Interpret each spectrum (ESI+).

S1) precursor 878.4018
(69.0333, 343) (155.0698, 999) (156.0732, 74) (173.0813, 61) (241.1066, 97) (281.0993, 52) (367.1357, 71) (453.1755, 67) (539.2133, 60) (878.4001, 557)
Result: C40H64NO20+; most likely C40H60O20 as [M+NH4]+. No structure assigned. tR 774 s.
Peak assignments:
- m/z 878.4001 precursor
- m/z 453.1755 C22H29O10+
- m/z 367.1357 C18H23O8+
- m/z 281.0993 C14H17O6+
- m/z 241.1066 C12H17O5+
- m/z 155.0698 C8H11O3+
- m/z 69.0333 C4H5O+
Chance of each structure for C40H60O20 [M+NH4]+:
- 20% CC1CC(=O)OC(C)CC(=O)OC(C)CC(=O)OC(C)CC(=O)OC(C)CC(=O)OC(C)CC(=O)OC(C)CC(=O)OC(C)CC(=O)OC(C)CC(=O)OC(C)CC(=O)O1 (in silico)
- 80% something else

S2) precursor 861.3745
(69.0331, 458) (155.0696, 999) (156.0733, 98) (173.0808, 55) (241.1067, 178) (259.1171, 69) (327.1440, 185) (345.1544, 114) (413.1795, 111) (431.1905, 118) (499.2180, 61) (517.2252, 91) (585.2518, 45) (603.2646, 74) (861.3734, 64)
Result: Tentative composition C40H61O20+. tR 773 s.
Peak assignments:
- m/z 861.3734 precursor
- m/z 603.2646 C28H43O14+
- m/z 585.2518 C28H41O13+
- m/z 517.2252 C24H37O12+
- m/z 499.2180 C24H35O11+
- m/z 431.1905 C20H31O10+
- m/z 413.1795 C20H29O9+
- m/z 345.1544 C16H25O8+
- m/z 327.1440 C16H23O7+
- m/z 259.1171 C12H19O6+
- m/z 241.1067 C12H17O5+
- m/z 173.0808 C8H13O4+
- m/z 155.0696 C8H11O3+
- m/z 69.0331 C4H5O+
Chance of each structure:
- 10% CC(O)CC(=O)OC(C)CC(=O)OC(C)CC(=O)OC(C)CC(=O)OC(C)CC(=O)OC(C)CC(=O)OC(C)CC(=O)OC(C)CC(=O)OC(C)CC(=O)OC(C)CC(=O)O as [M+H-H2O]+
- 9% CC1CC(=O)OC(C)CC(=O)OC(C)CC(=O)OC(C)CC(=O)OC(C)CC(=O)OC(C)CC(=O)OC(C)CC(=O)OC(C)CC(=O)OC(C)CC(=O)OC(C)CC(=O)O1 as [M+H]+ (in silico)
- 81% something else

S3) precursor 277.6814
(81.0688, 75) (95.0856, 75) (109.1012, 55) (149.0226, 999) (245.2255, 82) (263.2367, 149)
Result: Unassigned. tR 822 s.

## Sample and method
Source: Burkholderia cenocepacia
Instrument: impact II
This injection: method: positive mode, impact II; medium: M9 minimal medium; extract: ethyl acetate; genotype: wild type; strain: J2315
Study: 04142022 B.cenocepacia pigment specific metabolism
